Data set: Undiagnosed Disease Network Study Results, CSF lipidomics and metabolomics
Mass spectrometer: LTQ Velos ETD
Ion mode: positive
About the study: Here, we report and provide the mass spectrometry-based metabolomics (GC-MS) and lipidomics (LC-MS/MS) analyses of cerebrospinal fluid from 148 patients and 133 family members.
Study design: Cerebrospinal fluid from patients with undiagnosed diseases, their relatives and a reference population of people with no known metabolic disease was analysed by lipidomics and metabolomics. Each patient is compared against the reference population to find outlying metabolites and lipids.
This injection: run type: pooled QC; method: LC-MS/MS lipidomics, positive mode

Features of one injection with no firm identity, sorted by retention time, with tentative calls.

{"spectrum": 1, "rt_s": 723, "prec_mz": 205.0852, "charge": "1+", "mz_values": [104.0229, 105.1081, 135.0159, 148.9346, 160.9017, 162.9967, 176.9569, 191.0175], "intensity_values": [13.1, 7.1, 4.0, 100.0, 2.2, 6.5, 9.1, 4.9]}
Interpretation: Composition C12H13O3+; not identified further. A better scan would help confirm this. Much of the strong signal is not assigned to this ion.

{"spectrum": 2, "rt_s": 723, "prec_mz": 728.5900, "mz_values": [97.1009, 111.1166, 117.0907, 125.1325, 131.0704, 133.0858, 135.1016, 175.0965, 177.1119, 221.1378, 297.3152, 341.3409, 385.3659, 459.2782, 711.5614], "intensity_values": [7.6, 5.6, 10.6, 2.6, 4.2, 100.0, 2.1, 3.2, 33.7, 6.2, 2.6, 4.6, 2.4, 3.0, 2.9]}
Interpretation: Tentatively CCCCCCCCCCCCCCCCCCOCCOCCOCCOCCOCCOCCOCCOCCOCCOCCO or a related isomer (C38H78O11, [M+NH4]+). Class: Organooxygen compounds.
Ranked candidates for C38H78O11 [M+NH4]+: CCCCCCCCCCCCCCCCCCOCCOCCOCCOCCOCCOCCOCCOCCOCCOCCO 62%; not listed 38%
Peak formulas, by exact mass: 97.1009 C7H13+; 111.1166 C8H15+; 117.0907 C6H13O2+; 131.0704 C6H11O3+; 341.3409 C22H45O2+

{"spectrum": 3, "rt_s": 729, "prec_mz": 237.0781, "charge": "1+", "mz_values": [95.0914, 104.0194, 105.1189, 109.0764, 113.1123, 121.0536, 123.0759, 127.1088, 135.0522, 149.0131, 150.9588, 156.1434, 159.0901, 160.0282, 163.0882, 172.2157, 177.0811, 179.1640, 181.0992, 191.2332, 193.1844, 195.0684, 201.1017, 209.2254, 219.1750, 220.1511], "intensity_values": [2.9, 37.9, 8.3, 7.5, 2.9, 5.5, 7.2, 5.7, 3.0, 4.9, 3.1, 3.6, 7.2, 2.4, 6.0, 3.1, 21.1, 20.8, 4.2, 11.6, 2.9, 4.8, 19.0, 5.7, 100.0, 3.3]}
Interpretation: Losses from the precursor: HCl to 201.1017. Fragments with one fitting formula: 109.0764 C6H9N2+. No confident formula. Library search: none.

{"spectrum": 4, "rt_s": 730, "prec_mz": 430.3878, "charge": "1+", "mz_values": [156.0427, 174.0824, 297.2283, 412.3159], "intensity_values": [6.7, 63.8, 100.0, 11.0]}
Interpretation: Composition C25H52NO4+; not identified further. A better scan would help confirm this. Much of the strong signal is not assigned to this ion.

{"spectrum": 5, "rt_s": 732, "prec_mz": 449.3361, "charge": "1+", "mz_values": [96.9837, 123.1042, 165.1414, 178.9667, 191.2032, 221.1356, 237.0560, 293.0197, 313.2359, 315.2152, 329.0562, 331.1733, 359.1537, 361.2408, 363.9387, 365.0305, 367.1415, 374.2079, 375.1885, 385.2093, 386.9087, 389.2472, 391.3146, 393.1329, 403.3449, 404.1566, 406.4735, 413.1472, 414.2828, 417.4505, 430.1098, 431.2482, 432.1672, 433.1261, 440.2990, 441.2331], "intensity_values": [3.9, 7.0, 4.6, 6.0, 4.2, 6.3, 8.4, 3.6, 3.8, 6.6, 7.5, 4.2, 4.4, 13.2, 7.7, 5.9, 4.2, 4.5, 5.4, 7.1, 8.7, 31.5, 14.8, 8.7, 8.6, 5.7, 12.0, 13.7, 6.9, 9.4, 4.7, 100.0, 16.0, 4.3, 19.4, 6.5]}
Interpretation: Ion formula probably C26H45N2O4+. A better scan would help confirm this. Much of the strong signal is not assigned to this ion.

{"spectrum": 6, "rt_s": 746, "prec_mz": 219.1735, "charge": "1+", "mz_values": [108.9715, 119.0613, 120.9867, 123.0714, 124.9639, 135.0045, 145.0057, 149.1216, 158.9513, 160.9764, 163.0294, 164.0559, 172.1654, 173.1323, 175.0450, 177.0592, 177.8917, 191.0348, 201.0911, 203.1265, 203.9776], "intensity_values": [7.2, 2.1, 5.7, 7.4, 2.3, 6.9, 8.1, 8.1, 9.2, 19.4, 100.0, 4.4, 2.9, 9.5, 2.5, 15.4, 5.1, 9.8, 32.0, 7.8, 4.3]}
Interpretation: Ion formula probably C15H23O+. A better scan would help confirm this. Much of the strong signal is not assigned to this ion.

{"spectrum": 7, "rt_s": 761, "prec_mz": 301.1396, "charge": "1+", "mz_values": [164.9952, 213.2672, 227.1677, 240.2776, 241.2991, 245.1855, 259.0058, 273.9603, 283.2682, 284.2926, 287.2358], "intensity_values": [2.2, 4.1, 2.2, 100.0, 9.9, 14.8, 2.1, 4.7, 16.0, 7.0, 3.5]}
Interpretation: Ion formula probably C16H22NaO4+. A better scan would help confirm this.

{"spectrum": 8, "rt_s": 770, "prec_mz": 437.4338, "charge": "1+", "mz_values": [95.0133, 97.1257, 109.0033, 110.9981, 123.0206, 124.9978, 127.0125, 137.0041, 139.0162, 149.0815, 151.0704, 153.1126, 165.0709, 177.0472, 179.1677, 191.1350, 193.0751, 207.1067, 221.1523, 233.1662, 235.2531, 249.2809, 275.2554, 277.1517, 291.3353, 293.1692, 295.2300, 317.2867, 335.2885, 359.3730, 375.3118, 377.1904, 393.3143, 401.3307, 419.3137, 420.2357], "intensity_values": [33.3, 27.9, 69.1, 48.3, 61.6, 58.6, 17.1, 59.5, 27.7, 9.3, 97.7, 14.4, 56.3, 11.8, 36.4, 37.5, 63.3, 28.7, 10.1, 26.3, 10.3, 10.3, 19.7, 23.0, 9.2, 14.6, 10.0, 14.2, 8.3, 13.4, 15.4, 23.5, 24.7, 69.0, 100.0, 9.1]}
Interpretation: Composition C29H57O2+; not identified further. A better scan would help confirm this. Much of the strong signal is not assigned to this ion.

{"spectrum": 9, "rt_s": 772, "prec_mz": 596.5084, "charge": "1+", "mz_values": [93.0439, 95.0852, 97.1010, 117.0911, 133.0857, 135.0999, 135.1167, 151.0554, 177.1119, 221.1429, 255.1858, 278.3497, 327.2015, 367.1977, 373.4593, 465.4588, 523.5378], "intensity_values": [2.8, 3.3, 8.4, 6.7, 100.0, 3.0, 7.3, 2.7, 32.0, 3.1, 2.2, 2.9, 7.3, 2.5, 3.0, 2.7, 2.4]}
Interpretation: Tentatively CCCCCCCCCCCCCCCCCCOCCOCCOCCOCCOCCOCCOCCO or a related isomer (C32H66O8, [M+NH4]+). Class: Organooxygen compounds.
Ranked candidates for C32H66O8 [M+NH4]+: CCCCCCCCCCCCCCCCCCOCCOCCOCCOCCOCCOCCOCCO 66%; not listed 34%
Peak formulas, by exact mass: 97.1010 C7H13+; 117.0911 C6H13O2+; 135.1167 C10H15+; 327.2015 C14H31O8+

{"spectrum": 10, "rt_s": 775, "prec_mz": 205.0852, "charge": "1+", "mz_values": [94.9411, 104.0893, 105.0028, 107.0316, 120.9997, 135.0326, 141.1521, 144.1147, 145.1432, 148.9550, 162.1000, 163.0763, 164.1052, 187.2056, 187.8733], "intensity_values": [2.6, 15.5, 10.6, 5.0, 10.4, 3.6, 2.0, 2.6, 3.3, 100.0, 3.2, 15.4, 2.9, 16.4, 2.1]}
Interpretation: Ion formula probably C12H13O3+. A better scan would help confirm this. Much of the strong signal is not assigned to this ion.

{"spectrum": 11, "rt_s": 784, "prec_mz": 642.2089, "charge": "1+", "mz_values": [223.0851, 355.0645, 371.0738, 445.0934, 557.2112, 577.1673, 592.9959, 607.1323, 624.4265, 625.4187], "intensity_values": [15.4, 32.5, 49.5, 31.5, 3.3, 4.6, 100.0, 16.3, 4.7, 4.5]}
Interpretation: Reads as siloxane background ion. A better scan would help confirm this.

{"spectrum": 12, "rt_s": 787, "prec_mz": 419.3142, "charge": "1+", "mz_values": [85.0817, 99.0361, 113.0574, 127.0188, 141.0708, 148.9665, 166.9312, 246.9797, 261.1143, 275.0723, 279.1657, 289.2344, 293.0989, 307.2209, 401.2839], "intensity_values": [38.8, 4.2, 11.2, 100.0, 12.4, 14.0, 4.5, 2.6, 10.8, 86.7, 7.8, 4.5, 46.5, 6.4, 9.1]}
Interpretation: Composition C26H43O4+; not identified further. A better scan would help confirm this. Much of the strong signal is not assigned to this ion.

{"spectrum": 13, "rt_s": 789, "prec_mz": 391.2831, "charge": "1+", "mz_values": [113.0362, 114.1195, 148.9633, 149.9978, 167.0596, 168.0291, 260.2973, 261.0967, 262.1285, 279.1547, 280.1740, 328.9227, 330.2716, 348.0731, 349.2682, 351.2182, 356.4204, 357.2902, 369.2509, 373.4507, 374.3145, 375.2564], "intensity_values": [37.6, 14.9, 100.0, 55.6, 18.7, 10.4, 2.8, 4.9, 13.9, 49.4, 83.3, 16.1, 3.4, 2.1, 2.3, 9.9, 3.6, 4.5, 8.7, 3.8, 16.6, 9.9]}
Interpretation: Ion formula probably C24H39O4+. A better scan would help confirm this. Much of the strong signal is not assigned to this ion.

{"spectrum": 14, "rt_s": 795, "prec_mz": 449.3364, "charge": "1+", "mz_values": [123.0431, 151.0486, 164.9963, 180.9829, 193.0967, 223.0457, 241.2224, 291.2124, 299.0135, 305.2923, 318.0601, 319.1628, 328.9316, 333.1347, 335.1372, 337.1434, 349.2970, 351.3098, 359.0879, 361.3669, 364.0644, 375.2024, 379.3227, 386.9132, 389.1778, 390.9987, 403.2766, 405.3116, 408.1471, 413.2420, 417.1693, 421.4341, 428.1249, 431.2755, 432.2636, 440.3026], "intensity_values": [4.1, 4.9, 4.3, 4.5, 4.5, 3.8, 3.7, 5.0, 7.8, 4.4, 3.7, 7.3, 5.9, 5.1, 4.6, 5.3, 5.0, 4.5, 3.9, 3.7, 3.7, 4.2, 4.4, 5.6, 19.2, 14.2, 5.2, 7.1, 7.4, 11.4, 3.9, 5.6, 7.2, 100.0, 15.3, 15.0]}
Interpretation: Ion formula probably C26H45N2O4+. A better scan would help confirm this. Much of the strong signal is not assigned to this ion.

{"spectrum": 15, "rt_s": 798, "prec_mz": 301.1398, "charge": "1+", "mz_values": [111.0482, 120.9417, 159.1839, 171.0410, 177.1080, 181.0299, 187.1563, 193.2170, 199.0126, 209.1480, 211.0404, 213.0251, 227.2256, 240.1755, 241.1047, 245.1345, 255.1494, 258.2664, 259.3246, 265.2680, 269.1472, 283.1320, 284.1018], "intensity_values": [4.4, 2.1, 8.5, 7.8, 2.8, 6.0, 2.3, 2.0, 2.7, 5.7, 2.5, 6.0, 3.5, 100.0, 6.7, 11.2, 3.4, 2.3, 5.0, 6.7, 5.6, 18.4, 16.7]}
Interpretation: Composition C16H22NaO4+; not identified further. This ion alone may not settle the call.

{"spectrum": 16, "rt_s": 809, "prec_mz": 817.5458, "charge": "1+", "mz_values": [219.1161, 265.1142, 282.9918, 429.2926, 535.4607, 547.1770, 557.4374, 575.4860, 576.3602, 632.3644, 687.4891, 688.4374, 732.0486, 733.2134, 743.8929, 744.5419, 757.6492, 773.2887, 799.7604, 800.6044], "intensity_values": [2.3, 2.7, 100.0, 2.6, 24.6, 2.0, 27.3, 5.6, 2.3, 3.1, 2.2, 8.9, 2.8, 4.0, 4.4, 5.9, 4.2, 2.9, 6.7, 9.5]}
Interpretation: Ion formula probably C48H73N4O7+. This ion alone may not settle the call. Much of the strong signal is not assigned to this ion.
